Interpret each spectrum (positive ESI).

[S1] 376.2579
strong (>30%): 57.069 [C4H9+]
medium (5-30%): 58.073 125.069 [C6H9N2O+] 126.054 [C6H8NO2+] 126.071 209.130 218.128 [C12H16N3O+] 275.177 [C16H23N2O2+]
weak (<5%): 108.040 175.103 191.112 275.230 276.174 [C20H22N+] 292.198 302.194
Annotation?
[M+H]+ of C21H33N3O3; best candidate, uncertain: CC(C)(C)C(=O)Nc1cc(NC(=O)C(C)(C)C)cc(NC(=O)C(C)(C)C)c1. RT 2.1 min.
Chance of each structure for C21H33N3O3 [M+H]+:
CC(C)(C)C(=O)Nc1cc(NC(=O)C(C)(C)C)cc(NC(=O)C(C)(C)C)c1: 63%
CC(C)CC(=O)Nc1cc(NC(=O)C(C)(C)C)cc(NC(=O)C(C)(C)C)c1: 7%
CC(C)(C)C(=O)Nc1cccc(NC(=O)C(C)(C)C)c1NC(=O)C(C)(C)C: 3%
CC(C)(C)C(=O)Nc1ccc(NC(=O)C(C)(C)C)c(NC(=O)C(C)(C)C)c1: 3%
other: 24%

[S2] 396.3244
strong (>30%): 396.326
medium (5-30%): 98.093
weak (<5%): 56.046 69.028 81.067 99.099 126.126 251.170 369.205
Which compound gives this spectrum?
Tentative composition C27H42NO+. Another ion of the same compound would help confirm this. RT 2.0 min.

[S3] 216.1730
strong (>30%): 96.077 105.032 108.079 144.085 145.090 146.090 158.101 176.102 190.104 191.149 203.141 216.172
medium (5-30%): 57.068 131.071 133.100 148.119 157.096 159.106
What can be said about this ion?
By mass alone: 57.068 C4H9+. RT 1.9 min.

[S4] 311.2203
strong (>30%): 293.212 [C18H29O3+] 311.218 [C18H31O4+ precursor]
medium (5-30%): 68.055 95.079 109.064 [C7H9O+] 131.083 139.111 [C9H15O+] 151.117 155.105 [C9H15O2+] 164.111 171.103 198.903 237.107 248.206 255.118 275.197 [C18H27O2+] 293.173 294.217
Which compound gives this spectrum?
A weak lead: FA 18:3;O2, C18H30O4, [M+H]+. RT 2.0 min.

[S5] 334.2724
strong (>30%): 334.275 [C21H36NO2+ precursor]
weak (<5%): 91.054 [C7H7+] 121.101 [C9H13+] 131.047 133.089 144.083 157.106 186.185 [C11H24NO+] 190.153 226.216 [C14H28NO+] 227.208 326.878
What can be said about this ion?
Tentative composition C21H36NO2+. RT 2.1 min.
Chance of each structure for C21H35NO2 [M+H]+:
4-phenylmethoxytetradecanamide, CCCCCCCCCCC(CCC(N)=O)OCc1ccccc1: 13%
other: 87%

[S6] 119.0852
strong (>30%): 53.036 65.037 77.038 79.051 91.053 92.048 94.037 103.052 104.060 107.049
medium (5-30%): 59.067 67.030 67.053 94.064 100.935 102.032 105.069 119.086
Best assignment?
Ion formula C9H11+; adduct and structure open. Some main peaks are unassigned, so the spectrum may be mixed. RT 1.7 min.

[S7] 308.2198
strong (>30%): 57.069 [C4H9+] 81.069 [C6H9+] 84.079 [C5H10N+] 107.049 [C7H7O+] 152.068
medium (5-30%): 55.053 [C4H7+] 67.054 [C5H7+] 69.067 71.084 [C5H11+] 82.066 [C5H8N+] 84.044 [C4H6NO+] 91.053 [C7H7+] 96.081 [C6H10N+] 123.115 [C9H15+] 126.092 [C7H12NO+] 145.101 [C11H13+] 263.152 263.196
Which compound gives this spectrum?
Tentative composition C18H30NO3+. A better scan would help confirm this. RT 1.8 min.

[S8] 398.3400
strong (>30%): 98.096 [C6H12N+] 398.339 [C27H44NO+ precursor]
medium (5-30%): 142.064 [C10H8N+] 147.111 197.135
weak (<5%): 55.018 [C3H3O+] 67.056 69.031 69.070 [C5H9+] 70.063 95.082 99.099 120.084 135.086 152.147 161.127 242.127 263.154
Best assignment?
[M+H]+ of C27H43NO; best candidate, uncertain: Solanidine, CC1CCC2C(C)C3C(CC4C5CC=C6CC(O)CCC6(C)C5CCC43C)N2C1. Class: Steroids and steroid derivatives. RT 1.9 min.
Chance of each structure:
Solanidine, CC1CCC2C(C)C3C(CC4C5CC=C6CC(O)CCC6(C)C5CCC43C)N2C1 as [M+H]+: 58%
CC1CCC2C(C)C3C(CC4C5CCC6=CC(O)CCC6(C)C5CCC43C)N2C1 as [M+H]+: 18%
Teinemine, CC1CCC(C(C)C2C(O)CC3C4CC=C5CC(O)CCC5(C)C4CCC32C)NC1 as [M+H-H2O]+: 6%
other: 18%

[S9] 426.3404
strong (>30%): 57.069 [C4H9+] 71.086 [C5H11+] 85.101 [C6H13+] 89.060 [C4H9O2+] 133.086 [C6H13O3+]
medium (5-30%): 69.070 [C5H9+] 73.065 [C4H9O+] 119.083 127.146 [C9H19+] 177.112 [C8H17O4+] 215.201 [C13H27O2+] 261.041 283.185 284.178 362.020 409.313 [C21H45O7+]
weak (<5%): 189.085 221.148
Which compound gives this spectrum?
Tentatively CCCCCCCCCOCCOCCOCCOCCOCCOCCO or a related isomer (C21H44O7, [M+NH4]+). Class: Organooxygen compounds. RT 2.2 min.
Chance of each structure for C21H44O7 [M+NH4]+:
CCCCCCCCCOCCOCCOCCOCCOCCOCCO: 37%
CC(C)CCCCCCOCCOCCOCCOCCOCCOCCO (in silico): 4%
other: 59%

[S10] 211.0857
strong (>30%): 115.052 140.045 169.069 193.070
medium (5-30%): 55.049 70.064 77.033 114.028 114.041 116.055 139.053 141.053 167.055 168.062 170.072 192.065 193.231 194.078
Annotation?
Ion formula C13H11N2O+; adduct and structure open. A better scan would help confirm this. Some main peaks are unassigned, so the spectrum may be mixed. RT 2.0 min.

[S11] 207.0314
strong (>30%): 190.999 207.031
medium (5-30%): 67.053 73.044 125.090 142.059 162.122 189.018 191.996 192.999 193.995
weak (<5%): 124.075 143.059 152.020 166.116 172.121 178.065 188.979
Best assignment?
Unassigned. RT 1.9 min.

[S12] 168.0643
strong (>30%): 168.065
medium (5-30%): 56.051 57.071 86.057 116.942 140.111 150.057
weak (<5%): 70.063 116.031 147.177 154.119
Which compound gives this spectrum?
Tentative composition C8H10NO3+. RT 1.6 min.

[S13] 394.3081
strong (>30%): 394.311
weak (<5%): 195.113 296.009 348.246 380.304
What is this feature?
Tentative composition C27H40NO+. A better scan would help confirm this. RT 1.9 min.

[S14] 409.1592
strong (>30%): 391.146 [C22H24NaO5+] 409.159 [C22H26NaO6+ precursor]
medium (5-30%): 101.099 215.109 243.120 392.148 393.149
weak (<5%): 68.050 75.104 120.080 121.064 [C8H9O+] 216.085 256.296 277.173 351.168 376.250 394.165
Best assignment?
Tentative composition C22H26NaO6+. A better scan would help confirm this. RT 1.8 min.

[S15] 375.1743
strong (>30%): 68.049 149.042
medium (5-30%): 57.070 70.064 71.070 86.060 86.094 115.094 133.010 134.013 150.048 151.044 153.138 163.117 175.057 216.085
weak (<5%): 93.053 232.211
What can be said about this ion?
By mass alone: 86.060 C4H8NO+, 70.064 C4H8N+, 57.070 C4H9+. RT 1.8 min.

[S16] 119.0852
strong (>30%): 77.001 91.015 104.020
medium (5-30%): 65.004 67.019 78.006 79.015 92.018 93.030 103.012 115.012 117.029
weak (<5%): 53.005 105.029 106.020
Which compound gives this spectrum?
Ion formula C9H11+; adduct and structure open. A better scan would help confirm this. Some main peaks are unassigned, so the spectrum may be mixed. RT 2.1 min.

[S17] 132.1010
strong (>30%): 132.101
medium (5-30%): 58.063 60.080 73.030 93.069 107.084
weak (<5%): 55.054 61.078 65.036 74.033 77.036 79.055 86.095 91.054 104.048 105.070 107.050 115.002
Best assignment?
C6H14NO2+; most likely C6H13NO2 as [M+H]+. No structure assigned. RT 1.7 min.

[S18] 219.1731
strong (>30%): 203.142 [C14H19O+] 219.174 [C15H23O+ precursor]
medium (5-30%): 55.055 [C4H7+] 72.902 81.068 [C6H9+] 93.067 97.060 100.019 123.079 [C8H11O+] 133.100 [C10H13+] 136.118 137.057 147.123 160.125 162.129 163.034 175.122 202.126
Best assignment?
Tentative composition C15H23O+. RT 1.8 min.
Chance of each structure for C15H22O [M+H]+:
Solavetivone, C=C(C)C1CCC2(C1)C(C)=CC(=O)CC2C: 7%
beta-Vetivone, CC1=CC(=O)CC(C)C12CCC(=C(C)C)C2: 4%
alpha-Vetivone, CC(C)=C1CCC2=CC(=O)CC(C)C2(C)C1: 3%
other: 86%

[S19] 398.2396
strong (>30%): 398.240 [C21H33N3NaO3+ precursor]
medium (5-30%): 55.053 [C4H7+]
weak (<5%): 61.027 81.066 95.083 100.079 104.059 126.123 148.035 [C6H7NNaO2+] 151.926 239.111 241.046 313.160 324.134 326.195 352.108 382.209 [C20H29N3NaO3+] 383.209
Best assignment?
[M+Na]+ of C21H33N3O3; best candidate, uncertain: CC(C)(C)C(=O)Nc1cc(NC(=O)C(C)(C)C)cc(NC(=O)C(C)(C)C)c1. Another ion of the same compound would help confirm this. RT 2.1 min.

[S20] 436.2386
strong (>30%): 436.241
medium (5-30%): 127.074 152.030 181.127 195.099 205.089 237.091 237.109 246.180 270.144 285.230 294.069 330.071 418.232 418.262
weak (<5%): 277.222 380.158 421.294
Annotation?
Unknown. RT 1.7 min.

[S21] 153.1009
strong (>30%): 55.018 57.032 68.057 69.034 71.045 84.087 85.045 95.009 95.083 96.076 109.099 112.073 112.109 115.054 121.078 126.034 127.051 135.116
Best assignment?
Tentative composition C8H13N2O+. A better scan would help confirm this. Some main peaks are unassigned, so the spectrum may be mixed. RT 1.8 min.

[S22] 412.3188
strong (>30%): 412.320 [C27H42NO2+ precursor]
medium (5-30%): 98.097 [C6H12N+]
weak (<5%): 69.071 [C5H9+] 84.082 99.098 105.066 109.097 126.131 150.123 190.019 195.075 258.156 269.191 [C19H25O+] 276.128 287.053 288.050 292.121 396.290 [C26H38NO2+]
Identity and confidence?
Tentative composition C27H42NO2+. RT 1.6 min.

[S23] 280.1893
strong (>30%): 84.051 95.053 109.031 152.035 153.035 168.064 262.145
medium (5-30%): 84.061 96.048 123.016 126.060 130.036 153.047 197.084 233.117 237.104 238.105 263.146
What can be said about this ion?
Ion formula C16H26NO3+; adduct and structure open. A better scan would help confirm this. Some main peaks are unassigned, so the spectrum may be mixed. RT 1.5 min.

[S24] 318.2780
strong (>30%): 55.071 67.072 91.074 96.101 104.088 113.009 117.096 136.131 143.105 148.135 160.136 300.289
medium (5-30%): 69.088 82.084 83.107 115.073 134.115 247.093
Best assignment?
Ion formula C21H36NO+; adduct and structure open. A better scan would help confirm this. Some main peaks are unassigned, so the spectrum may be mixed. RT 2.2 min.

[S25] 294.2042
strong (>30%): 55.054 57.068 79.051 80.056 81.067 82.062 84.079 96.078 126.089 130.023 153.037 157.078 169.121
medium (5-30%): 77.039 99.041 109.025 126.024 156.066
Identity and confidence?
Tentative composition C17H28NO3+. A better scan would help confirm this. Some main peaks are unassigned, so the spectrum may be mixed. RT 1.7 min.

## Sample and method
Sample origin: Antarctic bacteria
MS platform: Agilent QTOF
Preparation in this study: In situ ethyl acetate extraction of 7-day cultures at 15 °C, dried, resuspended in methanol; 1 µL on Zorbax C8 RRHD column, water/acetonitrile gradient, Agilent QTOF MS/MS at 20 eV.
Treatment: sodium nitroprusside (SNP)
Study: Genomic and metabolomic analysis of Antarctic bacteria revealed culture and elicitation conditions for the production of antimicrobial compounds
